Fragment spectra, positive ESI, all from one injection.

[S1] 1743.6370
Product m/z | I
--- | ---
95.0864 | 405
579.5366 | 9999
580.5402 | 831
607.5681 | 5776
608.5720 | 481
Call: The ion is C110H216NO12+. Another ion of the same compound would help confirm this. Some main peaks are unassigned, so the spectrum may be mixed. Eluted at 1188 s. Collision energy 25.

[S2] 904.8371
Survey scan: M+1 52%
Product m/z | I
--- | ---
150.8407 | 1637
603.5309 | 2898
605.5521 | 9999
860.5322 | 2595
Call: The ion is C57H110NO6+. This scan alone may not settle the call. Eluted at 1322 s. Collision energy 25.

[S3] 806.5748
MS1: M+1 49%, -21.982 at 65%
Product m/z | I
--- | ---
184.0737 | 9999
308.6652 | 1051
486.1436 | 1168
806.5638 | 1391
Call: Best ion formula, uncertain: C46H81NO8P+. Likely class: Glycerophospholipids. (p = 0.82). Eluted at 1356 s. Collision energy 25.
Fragment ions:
m/z 184.0737 C9H12O4+•

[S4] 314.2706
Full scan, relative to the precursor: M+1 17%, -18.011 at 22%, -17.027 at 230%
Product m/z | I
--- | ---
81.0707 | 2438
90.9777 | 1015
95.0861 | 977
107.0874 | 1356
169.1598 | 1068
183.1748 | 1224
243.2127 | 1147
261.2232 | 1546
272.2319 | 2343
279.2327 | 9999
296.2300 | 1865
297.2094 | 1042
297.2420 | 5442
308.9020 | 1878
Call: Fragments with one fitting formula: 95.0861 C7H11+, 81.0707 C6H9+. Eluted at 1297 s. Collision energy 25.

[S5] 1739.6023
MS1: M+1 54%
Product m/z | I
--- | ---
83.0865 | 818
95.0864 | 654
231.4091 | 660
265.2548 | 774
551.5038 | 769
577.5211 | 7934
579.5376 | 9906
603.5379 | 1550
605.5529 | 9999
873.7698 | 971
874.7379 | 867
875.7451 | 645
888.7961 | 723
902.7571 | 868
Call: The ion is C110H212NO12+. Another ion of the same compound would help confirm this. Some main peaks are unassigned, so the spectrum may be mixed. Eluted at 1185 s. Collision energy 25.

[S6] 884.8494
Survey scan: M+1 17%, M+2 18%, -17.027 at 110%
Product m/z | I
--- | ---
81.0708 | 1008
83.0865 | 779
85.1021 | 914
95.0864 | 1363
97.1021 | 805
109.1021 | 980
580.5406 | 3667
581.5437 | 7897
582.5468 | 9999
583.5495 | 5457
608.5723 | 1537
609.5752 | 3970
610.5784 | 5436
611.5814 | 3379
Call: Fragments with one fitting formula: 109.1021 C8H13+, 97.1021 C7H13+, 95.0864 C7H11+, 85.1021 C6H13+, 83.0865 C6H11+, 81.0708 C6H9+. Eluted at 1189 s. Collision energy 25.

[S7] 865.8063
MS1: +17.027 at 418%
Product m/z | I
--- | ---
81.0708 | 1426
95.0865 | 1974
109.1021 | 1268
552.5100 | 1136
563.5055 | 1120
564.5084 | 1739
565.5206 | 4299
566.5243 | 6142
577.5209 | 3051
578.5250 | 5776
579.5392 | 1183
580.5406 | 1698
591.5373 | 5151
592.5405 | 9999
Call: Fragments with one fitting formula: 109.1021 C8H13+, 95.0865 C7H11+, 81.0708 C6H9+. Eluted at 1185 s. Collision energy 25.

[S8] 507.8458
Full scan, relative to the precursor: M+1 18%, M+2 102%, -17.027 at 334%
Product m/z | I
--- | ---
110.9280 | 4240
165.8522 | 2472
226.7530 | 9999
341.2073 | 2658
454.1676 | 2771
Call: Reads as inorganic or metal-containing ion. (p = 0.65). Eluted at 1343 s. Collision energy 25.

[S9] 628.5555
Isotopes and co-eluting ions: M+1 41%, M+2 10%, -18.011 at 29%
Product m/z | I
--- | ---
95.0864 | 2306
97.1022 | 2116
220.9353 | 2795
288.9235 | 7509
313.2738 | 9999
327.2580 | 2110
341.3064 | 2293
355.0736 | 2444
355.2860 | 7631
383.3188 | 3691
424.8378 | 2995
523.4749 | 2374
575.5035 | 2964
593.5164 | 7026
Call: Best ion formula, uncertain: C37H74NO6+. Eluted at 1261 s. Collision energy 25.

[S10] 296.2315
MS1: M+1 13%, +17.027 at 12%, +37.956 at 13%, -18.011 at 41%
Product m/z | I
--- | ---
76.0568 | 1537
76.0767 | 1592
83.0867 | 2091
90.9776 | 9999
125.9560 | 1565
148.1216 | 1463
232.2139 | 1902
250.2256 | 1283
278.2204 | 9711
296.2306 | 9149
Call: The ion is C18H31O3+. The selected precursor is its M+1 isotope peak. Eluted at 1373 s. Collision energy 25.

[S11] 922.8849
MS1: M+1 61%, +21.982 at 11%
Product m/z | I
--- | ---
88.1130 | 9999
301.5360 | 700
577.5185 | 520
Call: Best ion formula, uncertain: C58H116NO6+. (p = 0.78). Eluted at 1217 s. Collision energy 25.

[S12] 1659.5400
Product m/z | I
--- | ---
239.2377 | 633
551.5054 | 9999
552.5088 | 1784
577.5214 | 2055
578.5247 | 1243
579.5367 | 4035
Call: Best ion formula, uncertain: C104H204NO12+. Another ion of the same compound would help confirm this. Some main peaks are unassigned, so the spectrum may be mixed. Eluted at 1182 s. Collision energy 25.

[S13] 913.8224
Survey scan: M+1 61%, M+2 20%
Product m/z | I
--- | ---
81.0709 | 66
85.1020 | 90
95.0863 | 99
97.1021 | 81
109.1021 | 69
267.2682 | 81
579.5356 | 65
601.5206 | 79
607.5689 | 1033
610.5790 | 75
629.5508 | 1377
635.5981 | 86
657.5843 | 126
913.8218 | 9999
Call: Best ion formula, uncertain: C57H110NaO6+. Eluted at 1191 s. Collision energy 25.
Fragment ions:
m/z 81.0709 C6H9+
m/z 85.1020 C6H13+
m/z 95.0863 C7H11+
m/z 97.1021 C7H13+
m/z 109.1021 C8H13+
m/z 579.5356 C35H72NaO4+
m/z 601.5206 C37H70NaO4+
m/z 629.5508 C39H74NaO4+
m/z 635.5981 C39H80NaO4+
m/z 657.5843 C41H78NaO4+
m/z 913.8218 C57H110NaO6+ precursor

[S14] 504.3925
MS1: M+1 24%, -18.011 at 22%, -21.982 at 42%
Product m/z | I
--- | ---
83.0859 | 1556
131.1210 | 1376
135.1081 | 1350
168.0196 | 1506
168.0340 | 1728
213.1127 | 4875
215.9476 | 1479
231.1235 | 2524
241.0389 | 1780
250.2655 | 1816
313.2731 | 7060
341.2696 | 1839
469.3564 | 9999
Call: Mass differences fit H2O + NH3 to 469.3564. Fragments with one fitting formula: 83.0859 C6H11+. Eluted at 1421 s. Collision energy 25.

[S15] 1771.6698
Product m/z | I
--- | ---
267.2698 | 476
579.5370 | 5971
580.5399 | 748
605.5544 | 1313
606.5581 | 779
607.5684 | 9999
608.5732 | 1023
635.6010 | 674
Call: The ion is C112H220NO12+. Another ion of the same compound would help confirm this. Some main peaks are unassigned, so the spectrum may be mixed. Eluted at 1190 s. Collision energy 25.

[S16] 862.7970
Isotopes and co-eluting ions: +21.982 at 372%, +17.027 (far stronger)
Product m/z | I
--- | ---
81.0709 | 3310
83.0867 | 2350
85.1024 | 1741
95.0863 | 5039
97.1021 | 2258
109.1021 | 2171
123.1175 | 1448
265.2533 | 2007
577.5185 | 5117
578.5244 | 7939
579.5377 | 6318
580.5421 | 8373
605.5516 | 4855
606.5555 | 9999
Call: Fragments with one fitting formula: 123.1175 C9H15+, 109.1021 C8H13+, 97.1021 C7H13+, 95.0863 C7H11+, 85.1024 C6H13+, 83.0867 C6H11+, 81.0709 C6H9+. Eluted at 1185 s. Collision energy 25.

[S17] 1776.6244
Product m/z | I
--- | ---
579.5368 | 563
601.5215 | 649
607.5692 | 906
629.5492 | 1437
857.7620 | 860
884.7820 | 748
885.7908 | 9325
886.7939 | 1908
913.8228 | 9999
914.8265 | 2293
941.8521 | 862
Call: The ion is C112H216NaO12+. Another ion of the same compound would help confirm this. Some main peaks are unassigned, so the spectrum may be mixed. Eluted at 1192 s. Collision energy 25.

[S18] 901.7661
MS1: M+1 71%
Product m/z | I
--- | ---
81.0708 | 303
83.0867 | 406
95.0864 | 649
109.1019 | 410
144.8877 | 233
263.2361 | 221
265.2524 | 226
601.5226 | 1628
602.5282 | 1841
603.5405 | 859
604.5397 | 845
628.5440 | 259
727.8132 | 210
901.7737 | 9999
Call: The ion is C55H106KO6+. Another ion of the same compound would help confirm this. Eluted at 1188 s. Collision energy 25.

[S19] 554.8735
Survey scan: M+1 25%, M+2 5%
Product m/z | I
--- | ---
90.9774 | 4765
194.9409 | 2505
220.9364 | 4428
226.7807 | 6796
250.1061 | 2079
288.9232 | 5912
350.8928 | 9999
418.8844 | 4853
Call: Reads as inorganic or metal-containing ion. (p = 0.80). Eluted at 1431 s. Collision energy 25.

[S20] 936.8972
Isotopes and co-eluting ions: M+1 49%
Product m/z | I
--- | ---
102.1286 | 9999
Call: The ion is C59H118NO6+. Likely class: Glycerolipids. (p = 0.99). Eluted at 1182 s. Collision energy 25.

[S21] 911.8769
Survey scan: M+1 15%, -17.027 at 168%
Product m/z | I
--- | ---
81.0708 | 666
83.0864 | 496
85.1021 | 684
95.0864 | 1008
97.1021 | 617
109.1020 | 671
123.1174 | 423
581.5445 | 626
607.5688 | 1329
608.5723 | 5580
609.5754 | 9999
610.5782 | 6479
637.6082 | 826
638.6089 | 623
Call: The ion is C56H115N2O6+. Another ion of the same compound would help confirm this. Eluted at 1190 s. Collision energy 25.

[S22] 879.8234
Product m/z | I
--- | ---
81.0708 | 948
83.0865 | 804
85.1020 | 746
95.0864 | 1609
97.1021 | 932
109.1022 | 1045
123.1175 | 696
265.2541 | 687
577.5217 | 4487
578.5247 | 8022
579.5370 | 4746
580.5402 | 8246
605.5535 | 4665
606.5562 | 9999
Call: Best ion formula, uncertain: C55H108NO6+. The selected precursor is its M+1 isotope peak. Eluted at 1189 s. Collision energy 25.

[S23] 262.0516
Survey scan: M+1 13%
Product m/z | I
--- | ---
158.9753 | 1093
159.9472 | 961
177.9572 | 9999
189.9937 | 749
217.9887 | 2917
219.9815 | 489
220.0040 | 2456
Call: Reads as inorganic or metal-containing ion. (p = 0.80). Eluted at 1217 s. Collision energy 25.

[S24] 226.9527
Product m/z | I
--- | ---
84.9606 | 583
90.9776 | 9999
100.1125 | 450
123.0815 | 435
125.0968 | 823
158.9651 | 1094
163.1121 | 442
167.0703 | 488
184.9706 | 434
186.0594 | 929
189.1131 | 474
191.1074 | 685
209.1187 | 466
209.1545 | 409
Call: Reads as salt cluster ion (C3HO4F3Na3+). This scan alone may not settle the call. (p = 0.95) The spectrum may be mixed. Eluted at 1305 s. Collision energy 25.

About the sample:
Sample origin: Mus musculus
Mass spectrometer: Thermo Q Exactive Plus Orbitrap
Sample: treatment: high-fat diet; genotype: LBP overexpression knock-in (LBP KI/KI); time: 16 weeks; method: positive mode, reversed phase C18; material: liver; chromatography: Reversed phase; ACQUITY UPLC CSH C18 (100 x 2.1mm,1.7um)
Data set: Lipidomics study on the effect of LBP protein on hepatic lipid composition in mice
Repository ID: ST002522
